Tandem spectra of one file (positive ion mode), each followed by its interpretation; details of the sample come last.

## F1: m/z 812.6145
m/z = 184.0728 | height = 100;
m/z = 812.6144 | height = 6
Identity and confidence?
Likely formula C46H86NO8P ([M+H]+, ion C46H87NO8P+). Likely class: Glycerophospholipids.
Assigned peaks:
812.6144 C46H87NO8P+ precursor
184.0728 C5H15NO4P+

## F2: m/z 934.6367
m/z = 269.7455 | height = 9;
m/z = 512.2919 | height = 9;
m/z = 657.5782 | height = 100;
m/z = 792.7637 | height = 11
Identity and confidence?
Probably PI 40:3, C49H89O13P, as [M+NH4]+.
Assigned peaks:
657.5782 C43H77O4+

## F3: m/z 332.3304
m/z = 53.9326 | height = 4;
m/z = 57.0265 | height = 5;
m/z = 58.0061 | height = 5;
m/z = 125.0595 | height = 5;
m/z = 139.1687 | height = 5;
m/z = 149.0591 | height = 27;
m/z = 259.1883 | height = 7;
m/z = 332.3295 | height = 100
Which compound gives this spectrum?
Ion formula probably C23H42N+.

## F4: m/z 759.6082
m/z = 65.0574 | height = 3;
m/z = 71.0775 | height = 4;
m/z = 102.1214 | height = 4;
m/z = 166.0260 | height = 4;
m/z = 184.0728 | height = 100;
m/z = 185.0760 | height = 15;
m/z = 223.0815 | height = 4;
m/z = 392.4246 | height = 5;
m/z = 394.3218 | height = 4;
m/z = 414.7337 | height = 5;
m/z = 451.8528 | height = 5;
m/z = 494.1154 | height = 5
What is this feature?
Ion formula probably C43H85NO7P+.

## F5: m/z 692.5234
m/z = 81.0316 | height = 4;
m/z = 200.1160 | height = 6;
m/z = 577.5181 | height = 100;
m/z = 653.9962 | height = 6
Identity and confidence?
Ion formula probably C37H75NO8P+. Likely class: Glycerophospholipids.

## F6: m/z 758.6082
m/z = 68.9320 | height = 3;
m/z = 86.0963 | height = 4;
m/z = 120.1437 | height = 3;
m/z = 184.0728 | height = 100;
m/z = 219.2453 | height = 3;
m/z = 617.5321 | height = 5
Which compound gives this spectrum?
Ion formula probably C43H85NO7P+. Likely class: Glycerophospholipids.
Assigned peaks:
184.0728 C5H15NO4P+

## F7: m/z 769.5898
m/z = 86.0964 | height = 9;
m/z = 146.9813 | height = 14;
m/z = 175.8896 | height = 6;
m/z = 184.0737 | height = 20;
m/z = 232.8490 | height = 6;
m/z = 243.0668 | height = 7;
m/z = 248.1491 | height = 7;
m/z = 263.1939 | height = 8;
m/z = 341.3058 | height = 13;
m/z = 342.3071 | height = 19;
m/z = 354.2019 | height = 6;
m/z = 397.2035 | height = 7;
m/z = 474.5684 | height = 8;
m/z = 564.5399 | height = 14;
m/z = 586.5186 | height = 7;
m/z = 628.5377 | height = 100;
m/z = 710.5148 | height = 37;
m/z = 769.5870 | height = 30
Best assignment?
Mass differences fit C3H9N to 710.5148.

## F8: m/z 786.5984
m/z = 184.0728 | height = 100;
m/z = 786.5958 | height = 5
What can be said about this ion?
The ion is C44H85NO8P+. Likely class: Glycerophospholipids. This scan alone may not settle the call.
Assigned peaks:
786.5958 C44H85NO8P+ precursor
184.0728 C5H15NO4P+

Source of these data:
Organism or sample type: Homo sapiens
Instrument: Thermo Q Exactive Orbitrap
Material: prostate cancer cells
Strain: CWR22res
Genotype: THEM6 overexpression
Extract: butanol-methanol 1:1
Sample metadata: chromatography: Reversed phase; Acquity CSH C18 (100 x 2.1mm, 1.7um); condition: CWR22res_T6_OE
Data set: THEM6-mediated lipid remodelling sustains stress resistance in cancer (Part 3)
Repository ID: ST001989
